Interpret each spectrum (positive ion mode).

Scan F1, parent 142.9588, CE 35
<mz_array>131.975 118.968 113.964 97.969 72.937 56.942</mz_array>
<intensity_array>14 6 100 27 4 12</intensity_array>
Likely chromium adduct ion: CrC6H3O+. Estimated probability 0.63. The spectrum may be mixed. Observed at 2 s.

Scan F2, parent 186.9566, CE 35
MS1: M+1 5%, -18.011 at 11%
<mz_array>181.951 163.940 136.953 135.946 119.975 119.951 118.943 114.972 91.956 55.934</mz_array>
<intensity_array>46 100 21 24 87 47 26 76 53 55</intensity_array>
Likely inorganic or metal-containing ion. Estimated probability 0.80. Observed at 2 s.

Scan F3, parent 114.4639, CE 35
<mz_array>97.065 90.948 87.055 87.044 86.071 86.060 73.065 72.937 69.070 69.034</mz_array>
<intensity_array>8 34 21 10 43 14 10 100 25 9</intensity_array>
No annotation. Observed at 3 s.

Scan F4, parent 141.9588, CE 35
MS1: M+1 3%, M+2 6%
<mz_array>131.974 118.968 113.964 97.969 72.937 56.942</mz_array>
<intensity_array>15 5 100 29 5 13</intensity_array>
Likely inorganic or metal-containing ion. Estimated probability 0.80. Observed at 4 s.

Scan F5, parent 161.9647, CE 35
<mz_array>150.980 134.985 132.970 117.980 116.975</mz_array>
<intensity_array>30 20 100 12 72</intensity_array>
Likely inorganic or metal-containing ion. Estimated probability 0.80. The spectrum may be mixed. Observed at 4 s.

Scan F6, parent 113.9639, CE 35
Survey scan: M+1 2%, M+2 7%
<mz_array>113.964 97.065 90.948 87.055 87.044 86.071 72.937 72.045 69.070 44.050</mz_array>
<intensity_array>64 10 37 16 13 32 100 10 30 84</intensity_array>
Likely iron adduct ion: FeC2H4NO+. Estimated probability 0.97. Observed at 9 s.

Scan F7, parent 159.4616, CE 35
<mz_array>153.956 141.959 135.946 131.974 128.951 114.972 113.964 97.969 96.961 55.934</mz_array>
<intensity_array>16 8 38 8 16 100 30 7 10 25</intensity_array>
Likely inorganic or metal-containing ion. Estimated probability 0.80. Observed at 12 s.

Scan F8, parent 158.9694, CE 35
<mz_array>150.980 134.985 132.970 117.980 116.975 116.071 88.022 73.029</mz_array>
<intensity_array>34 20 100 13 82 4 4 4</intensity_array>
Likely inorganic or metal-containing ion. Estimated probability 0.80. The spectrum may be mixed. Observed at 12 s.

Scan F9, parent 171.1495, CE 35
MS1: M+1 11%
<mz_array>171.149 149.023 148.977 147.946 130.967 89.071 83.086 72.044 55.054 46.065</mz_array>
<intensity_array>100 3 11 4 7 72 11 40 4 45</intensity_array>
[M+H]+ of C9H18N2O, probably 3-Cyclohexyl-1,1-dimethylurea, CN(C)C(=O)NC1CCCCC1. Class: Organic carbonic acids and derivatives. Estimated probability 0.88. Observed at 14 s.
Chance of each structure for C9H18N2O [M+H]+: 3-Cyclohexyl-1,1-dimethylurea, CN(C)C(=O)NC1CCCCC1 88%; not listed 12%
Assigned peaks: 171.149: precursor; 89.071: C3H9N2O+ loss of C6H10; 83.086: C6H11+ loss of C3H8N2O; 72.044: C3H6NO+ loss of C6H13N; 55.054: C4H7+; 46.065: C2H8N+

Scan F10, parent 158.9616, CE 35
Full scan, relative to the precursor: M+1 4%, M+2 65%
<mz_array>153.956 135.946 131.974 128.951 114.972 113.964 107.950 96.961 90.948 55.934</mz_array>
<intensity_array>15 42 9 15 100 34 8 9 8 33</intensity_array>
Likely inorganic or metal-containing ion. Estimated probability 0.80. Observed at 17 s.

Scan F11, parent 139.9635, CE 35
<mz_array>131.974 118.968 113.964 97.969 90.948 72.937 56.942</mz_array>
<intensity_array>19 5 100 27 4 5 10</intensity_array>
Likely inorganic or metal-containing ion. Estimated probability 0.80. The spectrum may be mixed. Observed at 18 s.

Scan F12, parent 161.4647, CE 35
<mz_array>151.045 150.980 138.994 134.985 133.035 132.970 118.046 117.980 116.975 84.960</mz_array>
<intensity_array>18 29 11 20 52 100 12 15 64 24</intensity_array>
Unassigned. Observed at 37 s.

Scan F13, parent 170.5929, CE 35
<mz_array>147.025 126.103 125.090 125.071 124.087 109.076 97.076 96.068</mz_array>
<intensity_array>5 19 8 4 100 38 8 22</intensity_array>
No annotation. Observed at 44 s.

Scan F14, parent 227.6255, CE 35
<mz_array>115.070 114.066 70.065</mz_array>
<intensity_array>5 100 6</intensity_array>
No annotation. Observed at 52 s.

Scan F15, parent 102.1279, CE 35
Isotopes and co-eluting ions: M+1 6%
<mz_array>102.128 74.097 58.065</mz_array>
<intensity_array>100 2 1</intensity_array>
Likely formula C6H15N ([M+H]+, ion C6H16N+). Class: Organonitrogen compounds. Estimated probability 0.91. Observed at 91 s.
Chance of each structure for C6H15N [M+H]+: Triethylamine, CCN(CC)CC 45%; not listed 55%
Assigned peaks: 102.128: precursor; 74.097: C4H12N+ loss of C2H4; 58.065: C3H8N+ loss of C3H8

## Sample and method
Acquired on: Thermo Orbitrap Exploris 480
Preparation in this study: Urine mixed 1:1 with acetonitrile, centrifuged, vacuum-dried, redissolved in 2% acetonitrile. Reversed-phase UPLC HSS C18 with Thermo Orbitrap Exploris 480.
Run type: pooled QC
Sample: material: Urine; sample source: Solvent Mixture; chromatography: Reversed phase; ACQUITY UPLC HSS C18 (100 x 2.1mm,1.8um)
Study: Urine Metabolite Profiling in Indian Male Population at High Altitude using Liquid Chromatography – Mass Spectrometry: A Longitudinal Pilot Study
